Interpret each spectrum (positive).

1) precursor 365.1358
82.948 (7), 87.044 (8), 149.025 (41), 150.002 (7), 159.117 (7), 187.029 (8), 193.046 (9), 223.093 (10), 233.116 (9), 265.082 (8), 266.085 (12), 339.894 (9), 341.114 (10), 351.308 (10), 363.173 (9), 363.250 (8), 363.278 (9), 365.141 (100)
Fragments with one fitting formula: 159.117 C12H15+, 87.044 C4H7O2+. RT = 11.2 min

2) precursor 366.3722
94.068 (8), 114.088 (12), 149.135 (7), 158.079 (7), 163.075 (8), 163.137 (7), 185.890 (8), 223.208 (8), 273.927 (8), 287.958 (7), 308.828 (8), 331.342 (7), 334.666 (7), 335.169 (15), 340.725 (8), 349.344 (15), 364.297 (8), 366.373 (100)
Tentative composition C24H48NO+. This scan alone may not settle the call. RT = 12.6 min

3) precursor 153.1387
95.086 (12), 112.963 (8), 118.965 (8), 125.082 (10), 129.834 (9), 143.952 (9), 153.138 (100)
Tentative composition C9H17N2+. RT = 11.9 min

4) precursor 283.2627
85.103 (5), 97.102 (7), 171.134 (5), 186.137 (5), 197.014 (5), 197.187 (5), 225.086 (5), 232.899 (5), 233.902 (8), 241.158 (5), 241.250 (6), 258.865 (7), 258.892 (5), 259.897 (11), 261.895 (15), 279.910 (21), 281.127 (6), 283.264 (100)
Fragments with one fitting formula: 97.102 C7H13+. RT = 11.8 min

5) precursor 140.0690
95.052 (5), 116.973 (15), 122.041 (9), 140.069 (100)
Tentative composition C5H11NNaO2+. Another ion of the same compound would help confirm this. RT = 11.0 min

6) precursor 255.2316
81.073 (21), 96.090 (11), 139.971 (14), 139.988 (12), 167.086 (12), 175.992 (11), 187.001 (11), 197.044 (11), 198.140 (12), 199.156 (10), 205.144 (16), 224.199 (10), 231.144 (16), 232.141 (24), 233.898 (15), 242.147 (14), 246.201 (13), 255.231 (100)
Unassigned. RT = 11.1 min

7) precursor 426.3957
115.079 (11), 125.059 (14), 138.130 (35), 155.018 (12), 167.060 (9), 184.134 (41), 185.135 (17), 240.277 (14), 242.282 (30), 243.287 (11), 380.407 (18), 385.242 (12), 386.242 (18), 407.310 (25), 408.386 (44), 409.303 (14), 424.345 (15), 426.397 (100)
Tentative composition C26H52NO3+. RT = 11.0 min

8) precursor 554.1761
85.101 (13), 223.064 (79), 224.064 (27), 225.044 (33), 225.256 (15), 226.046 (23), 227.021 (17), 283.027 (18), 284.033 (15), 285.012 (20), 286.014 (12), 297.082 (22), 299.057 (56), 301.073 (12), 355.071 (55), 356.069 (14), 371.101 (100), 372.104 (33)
Reads as siloxane background ion. Confidence 0.95. RT = 10.7 min

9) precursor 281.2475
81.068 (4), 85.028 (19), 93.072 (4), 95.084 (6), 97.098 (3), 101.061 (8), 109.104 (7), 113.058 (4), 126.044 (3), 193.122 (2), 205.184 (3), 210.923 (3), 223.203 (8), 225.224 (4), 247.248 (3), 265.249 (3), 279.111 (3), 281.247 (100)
Ion formula C18H33O2+; adduct and structure open. This scan alone may not settle the call. RT = 10.6 min

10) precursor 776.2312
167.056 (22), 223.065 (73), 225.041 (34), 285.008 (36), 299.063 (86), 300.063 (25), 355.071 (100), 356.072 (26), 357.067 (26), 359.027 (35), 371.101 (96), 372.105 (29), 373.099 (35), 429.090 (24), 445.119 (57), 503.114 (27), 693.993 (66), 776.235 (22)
Reads as siloxane background ion. This scan alone may not settle the call. Confidence 0.93. RT = 12.7 min

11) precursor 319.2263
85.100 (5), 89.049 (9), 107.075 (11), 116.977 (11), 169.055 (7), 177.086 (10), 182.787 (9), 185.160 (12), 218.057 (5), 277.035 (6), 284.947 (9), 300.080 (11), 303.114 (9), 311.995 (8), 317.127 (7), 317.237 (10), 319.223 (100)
Tentative composition C18H32NaO3+. Another ion of the same compound would help confirm this. RT = 10.4 min

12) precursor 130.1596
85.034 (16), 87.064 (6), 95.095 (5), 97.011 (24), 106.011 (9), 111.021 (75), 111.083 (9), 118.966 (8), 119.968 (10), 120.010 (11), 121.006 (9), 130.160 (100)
Tentative composition C8H20N+. This scan alone may not settle the call. RT = 12.9 min

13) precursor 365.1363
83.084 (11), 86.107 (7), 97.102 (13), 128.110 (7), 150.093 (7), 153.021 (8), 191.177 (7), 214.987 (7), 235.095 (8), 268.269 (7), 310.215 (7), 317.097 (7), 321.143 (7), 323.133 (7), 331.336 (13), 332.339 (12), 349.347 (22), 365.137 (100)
Fragments with one fitting formula: 97.102 C7H13+. RT = 12.5 min

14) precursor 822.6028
115.075 (15, C6H11O2+), 117.091 (99, C6H13O2+), 146.114 (9), 175.133 (100, C9H19O3+), 176.140 (13), 204.155 (18), 233.174 (99, C12H25O4+), 242.183 (9), 291.218 (38, C15H31O5+), 291.721 (11), 320.241 (8, C16H34NO5+), 349.255 (12, C25H33O+), 407.292 (9, C21H44O5P+), 466.348 (10, C27H49NO3P+), 523.402 (14), 819.602 (18), 820.603 (13), 821.056 (9)
Tentative composition C47H85NO8P+. Confidence 0.57. RT = 12.6 min

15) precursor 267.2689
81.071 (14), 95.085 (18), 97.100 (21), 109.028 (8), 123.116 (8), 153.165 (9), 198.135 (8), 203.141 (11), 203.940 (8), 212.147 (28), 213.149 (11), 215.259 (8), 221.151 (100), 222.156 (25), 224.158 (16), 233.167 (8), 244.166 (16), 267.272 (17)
Tentative composition C18H35O+. Much of the strong signal is not assigned to this ion. RT = 10.9 min

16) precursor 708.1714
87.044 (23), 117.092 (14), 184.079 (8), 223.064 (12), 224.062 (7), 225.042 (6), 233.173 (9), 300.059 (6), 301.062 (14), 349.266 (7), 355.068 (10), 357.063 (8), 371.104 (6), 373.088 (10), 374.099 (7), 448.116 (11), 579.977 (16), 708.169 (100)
Fragments with one fitting formula: 117.092 C6H13O2+, 87.044 C4H7O2+. RT = 12.2 min

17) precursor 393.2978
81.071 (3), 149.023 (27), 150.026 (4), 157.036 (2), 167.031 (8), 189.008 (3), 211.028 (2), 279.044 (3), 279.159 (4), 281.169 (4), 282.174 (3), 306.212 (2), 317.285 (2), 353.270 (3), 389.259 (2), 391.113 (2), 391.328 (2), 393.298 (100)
Tentative composition C22H42NaO4+. The call may need more than this one scan. RT = 11.7 min

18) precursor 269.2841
83.085 (33, C6H11+ (loss of C12H26O)), 85.100 (4), 86.105 (3), 97.102 (67, C7H13+ (loss of C11H24O)), 98.103 (4), 111.119 (31), 125.115 (3), 125.132 (9, C9H17+ (loss of C9H20O)), 139.152 (2), 140.152 (3), 153.164 (6, C11H21+ (loss of C7H16O)), 262.953 (4), 269.283 (100, C18H37O+ (precursor))
Likely formula C18H36O ([M+H]+, ion C18H37O+). This scan alone may not settle the call. Confidence 0.83. RT = 12.0 min

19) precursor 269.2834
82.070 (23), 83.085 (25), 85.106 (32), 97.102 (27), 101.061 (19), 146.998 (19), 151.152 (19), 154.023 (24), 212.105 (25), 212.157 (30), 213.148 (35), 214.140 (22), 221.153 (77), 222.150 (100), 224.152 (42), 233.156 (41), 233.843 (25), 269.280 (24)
Tentative composition C18H37O+. Much of the strong signal is not assigned to this ion. RT = 10.8 min

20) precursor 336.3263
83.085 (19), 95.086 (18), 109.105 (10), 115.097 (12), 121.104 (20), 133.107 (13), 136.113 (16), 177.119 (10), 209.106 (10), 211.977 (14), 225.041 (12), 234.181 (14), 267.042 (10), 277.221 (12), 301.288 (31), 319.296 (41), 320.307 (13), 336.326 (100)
Neutral losses: H2O + NH3 to 301.288. Fragments with one fitting formula: 136.113 C9H14N+, 115.097 C4H11N4+, 95.086 C7H11+, 83.085 C6H11+. RT = 11.2 min

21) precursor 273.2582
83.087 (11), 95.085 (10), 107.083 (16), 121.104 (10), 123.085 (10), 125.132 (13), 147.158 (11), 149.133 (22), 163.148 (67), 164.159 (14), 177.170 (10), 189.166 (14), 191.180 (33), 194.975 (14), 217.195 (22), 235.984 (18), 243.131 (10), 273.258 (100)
Ion formula C20H33+; adduct and structure open. RT = 11.7 min

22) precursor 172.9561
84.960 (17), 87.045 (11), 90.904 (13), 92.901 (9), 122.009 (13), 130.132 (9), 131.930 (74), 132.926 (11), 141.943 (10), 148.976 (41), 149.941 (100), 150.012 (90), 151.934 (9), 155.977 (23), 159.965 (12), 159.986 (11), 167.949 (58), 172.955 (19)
Reads as inorganic or metal-containing ion. This scan alone may not settle the call. Confidence 0.75. RT = 13.6 min

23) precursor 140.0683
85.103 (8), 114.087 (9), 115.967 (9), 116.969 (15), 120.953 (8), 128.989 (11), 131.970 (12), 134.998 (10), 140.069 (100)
Tentative composition C5H11NNaO2+. Another ion of the same compound would help confirm this. RT = 10.4 min

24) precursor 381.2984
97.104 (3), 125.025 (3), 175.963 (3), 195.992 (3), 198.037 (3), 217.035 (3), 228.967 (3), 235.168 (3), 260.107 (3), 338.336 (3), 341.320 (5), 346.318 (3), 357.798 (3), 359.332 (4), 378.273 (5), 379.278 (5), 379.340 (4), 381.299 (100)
Ion formula C21H42NaO4+; adduct and structure open. Another ion of the same compound would help confirm this. RT = 10.9 min

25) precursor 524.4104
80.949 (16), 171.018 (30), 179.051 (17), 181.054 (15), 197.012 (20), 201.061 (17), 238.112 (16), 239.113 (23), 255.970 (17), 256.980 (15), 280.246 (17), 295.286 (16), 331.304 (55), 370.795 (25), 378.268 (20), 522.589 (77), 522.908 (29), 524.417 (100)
Unassigned. RT = 11.3 min

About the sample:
Mass spectrometer: maXis
Run type: blank
Study: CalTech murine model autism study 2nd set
